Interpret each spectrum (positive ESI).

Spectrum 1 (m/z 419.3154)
57.0705;0.61 = C4H9+
71.0862;1.00 = C5H11+
85.1015;0.45 = C6H13+
138.9897;0.04
142.8674;0.05
149.0233;0.94 = C8H5O3+
223.1805;0.16
262.9857;0.05
342.3796;0.05
What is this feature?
C26H43O4+; most likely C26H42O4 as [M+H]+. No structure assigned. Class: Benzene and substituted derivatives. (p = 0.97). Eluted at 4.3 min.
Possible structures for C26H42O4 [M+H]+ (probability): 30% Diisononyl phthalate, CC(C)CCCCCCOC(=O)c1ccccc1C(=O)OCCCCCCC(C)C; 5% Bis(3,5,5-trimethylhexyl) phthalate, CC(CCOC(=O)c1ccccc1C(=O)OCCC(C)CC(C)(C)C)CC(C)(C)C; 3% bis(2,4-dimethylheptyl) benzene-1,2-dicarboxylate, CCCC(C)CC(C)COC(=O)c1ccccc1C(=O)OCC(C)CC(C)CCC; 62% none of these

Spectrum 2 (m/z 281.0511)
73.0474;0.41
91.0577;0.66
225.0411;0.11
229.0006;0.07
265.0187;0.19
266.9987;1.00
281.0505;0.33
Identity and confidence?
Likely siloxane background ion. (p = 0.95). Eluted at 4.3 min.

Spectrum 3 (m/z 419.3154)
57.0705;0.58 = C4H9+
71.0862;1.00 = C5H11+
85.1015;0.46 = C6H13+
145.0513;0.06
149.0232;0.81 = C8H5O3+
224.8984;0.17
What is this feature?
C26H43O4+; most likely C26H42O4 as [M+H]+. No structure assigned. Class: Benzene and substituted derivatives. (p = 0.97). Eluted at 4.4 min.
Possible structures for C26H42O4 [M+H]+ (probability): 30% Diisononyl phthalate, CC(C)CCCCCCOC(=O)c1ccccc1C(=O)OCCCCCCC(C)C; 5% Bis(3,5,5-trimethylhexyl) phthalate, CC(CCOC(=O)c1ccccc1C(=O)OCCC(C)CC(C)(C)C)CC(C)(C)C; 3% bis(2,4-dimethylheptyl) benzene-1,2-dicarboxylate, CCCC(C)CC(C)COC(=O)c1ccccc1C(=O)OCC(C)CC(C)CCC; 62% none of these

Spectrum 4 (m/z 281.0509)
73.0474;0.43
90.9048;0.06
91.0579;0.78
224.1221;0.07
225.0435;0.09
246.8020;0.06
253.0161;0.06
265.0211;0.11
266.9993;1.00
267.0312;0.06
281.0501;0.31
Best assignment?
Likely siloxane background ion. (p = 0.95). Eluted at 4.4 min.

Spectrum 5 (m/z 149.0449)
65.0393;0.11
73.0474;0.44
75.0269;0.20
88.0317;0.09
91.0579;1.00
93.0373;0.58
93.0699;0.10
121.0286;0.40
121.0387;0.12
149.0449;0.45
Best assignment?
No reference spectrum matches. No formula scored well. Eluted at 4.4 min.

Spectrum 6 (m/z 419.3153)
57.0706;0.64 = C4H9+
71.0861;1.00 = C5H11+
85.1015;0.46 = C6H13+
90.1163;0.04
149.0235;0.91 = C8H5O3+
202.7981;0.05
205.0972;0.06
303.3125;0.09
321.9395;0.05
What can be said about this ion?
C26H43O4+; most likely C26H42O4 as [M+H]+. No structure assigned. Class: Benzene and substituted derivatives. (p = 0.97). Eluted at 4.4 min.
Possible structures for C26H42O4 [M+H]+ (probability): 30% Diisononyl phthalate, CC(C)CCCCCCOC(=O)c1ccccc1C(=O)OCCCCCCC(C)C; 5% Bis(3,5,5-trimethylhexyl) phthalate, CC(CCOC(=O)c1ccccc1C(=O)OCCC(C)CC(C)(C)C)CC(C)(C)C; 3% bis(2,4-dimethylheptyl) benzene-1,2-dicarboxylate, CCCC(C)CC(C)COC(=O)c1ccccc1C(=O)OCC(C)CC(C)CCC; 62% none of these

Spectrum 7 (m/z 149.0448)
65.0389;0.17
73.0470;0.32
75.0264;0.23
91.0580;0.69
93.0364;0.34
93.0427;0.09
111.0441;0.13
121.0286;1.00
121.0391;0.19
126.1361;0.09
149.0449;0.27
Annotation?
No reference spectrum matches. No formula scored well. Low-mass fragments fit 111.0441 C6H7O2+. Eluted at 4.6 min.

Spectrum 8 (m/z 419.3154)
57.0706;0.47 = C4H9+
71.0861;1.00 = C5H11+
82.9723;0.05
85.1016;0.43 = C6H13+
119.0121;0.05
149.0233;0.82 = C8H5O3+
223.1789;0.17
What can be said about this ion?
C26H43O4+; most likely C26H42O4 as [M+H]+. No structure assigned. Class: Benzene and substituted derivatives. (p = 0.97). Eluted at 4.6 min.
Possible structures for C26H42O4 [M+H]+ (probability): 30% Diisononyl phthalate, CC(C)CCCCCCOC(=O)c1ccccc1C(=O)OCCCCCCC(C)C; 5% Bis(3,5,5-trimethylhexyl) phthalate, CC(CCOC(=O)c1ccccc1C(=O)OCCC(C)CC(C)(C)C)CC(C)(C)C; 3% bis(2,4-dimethylheptyl) benzene-1,2-dicarboxylate, CCCC(C)CC(C)COC(=O)c1ccccc1C(=O)OCC(C)CC(C)CCC; 62% none of these

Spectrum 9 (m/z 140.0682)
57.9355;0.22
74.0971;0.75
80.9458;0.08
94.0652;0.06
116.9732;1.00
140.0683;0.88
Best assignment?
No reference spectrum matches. No formula scored well. Eluted at 4.7 min.

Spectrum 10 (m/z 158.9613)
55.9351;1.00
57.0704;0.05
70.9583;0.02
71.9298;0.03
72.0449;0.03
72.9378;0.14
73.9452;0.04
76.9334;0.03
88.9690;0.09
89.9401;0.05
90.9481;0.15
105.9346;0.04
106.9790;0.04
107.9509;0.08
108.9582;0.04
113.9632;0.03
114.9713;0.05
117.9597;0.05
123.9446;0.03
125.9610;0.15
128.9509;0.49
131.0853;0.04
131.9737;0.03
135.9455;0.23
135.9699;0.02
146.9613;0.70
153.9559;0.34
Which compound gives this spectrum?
Likely inorganic or metal-containing ion. (p = 0.80). Eluted at 4.7 min.

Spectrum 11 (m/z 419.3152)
57.0706;0.56 = C4H9+
71.0861;1.00 = C5H11+
85.1016;0.49 = C6H13+
129.8788;0.05
149.0234;0.87 = C8H5O3+
246.9834;0.04
297.3079;0.05
303.3498;0.05
304.3171;0.04
Annotation?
C26H43O4+; most likely C26H42O4 as [M+H]+. No structure assigned. Class: Benzene and substituted derivatives. (p = 0.97). Eluted at 4.7 min.
Possible structures for C26H42O4 [M+H]+ (probability): 30% Diisononyl phthalate, CC(C)CCCCCCOC(=O)c1ccccc1C(=O)OCCCCCCC(C)C; 5% Bis(3,5,5-trimethylhexyl) phthalate, CC(CCOC(=O)c1ccccc1C(=O)OCCC(C)CC(C)(C)C)CC(C)(C)C; 3% bis(2,4-dimethylheptyl) benzene-1,2-dicarboxylate, CCCC(C)CC(C)COC(=O)c1ccccc1C(=O)OCC(C)CC(C)CCC; 62% none of these

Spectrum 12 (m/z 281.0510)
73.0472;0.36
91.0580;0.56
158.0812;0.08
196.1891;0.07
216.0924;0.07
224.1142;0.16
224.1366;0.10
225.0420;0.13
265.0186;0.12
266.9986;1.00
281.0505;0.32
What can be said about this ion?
Likely siloxane background ion. (p = 0.95). Eluted at 4.9 min.

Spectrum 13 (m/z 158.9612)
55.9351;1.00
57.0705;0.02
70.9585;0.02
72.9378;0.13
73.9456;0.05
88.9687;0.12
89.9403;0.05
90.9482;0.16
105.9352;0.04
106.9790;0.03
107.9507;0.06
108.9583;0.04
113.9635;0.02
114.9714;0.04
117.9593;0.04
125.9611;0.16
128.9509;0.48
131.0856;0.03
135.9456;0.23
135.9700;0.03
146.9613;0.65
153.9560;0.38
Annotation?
Likely inorganic or metal-containing ion. (p = 0.80). Eluted at 4.9 min.

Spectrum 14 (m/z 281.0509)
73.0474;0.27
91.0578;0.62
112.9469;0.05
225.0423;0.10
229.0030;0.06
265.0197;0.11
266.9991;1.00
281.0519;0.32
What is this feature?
Likely siloxane background ion. (p = 0.95). Eluted at 4.9 min.

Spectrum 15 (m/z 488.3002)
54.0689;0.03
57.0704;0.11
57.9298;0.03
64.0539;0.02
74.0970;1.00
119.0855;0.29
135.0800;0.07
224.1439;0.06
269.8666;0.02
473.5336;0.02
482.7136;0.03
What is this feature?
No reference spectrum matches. Formula candidates: C28H42NO6+ (63% of fragment height). Under C28H42NO6+: fragment formulas: 224.1439 C16H18N+, 135.0800 C9H11O+, 119.0855 C9H11+, 57.0704 C4H9+. Eluted at 5.0 min.

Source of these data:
The study covers: Botrytis cinerea, Bacillus subtilis
Mass spectrometer: Q Exactive HF
Method: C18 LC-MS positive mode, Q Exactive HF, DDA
Project: Botrytis-Bacillus - Interaction
Keywords: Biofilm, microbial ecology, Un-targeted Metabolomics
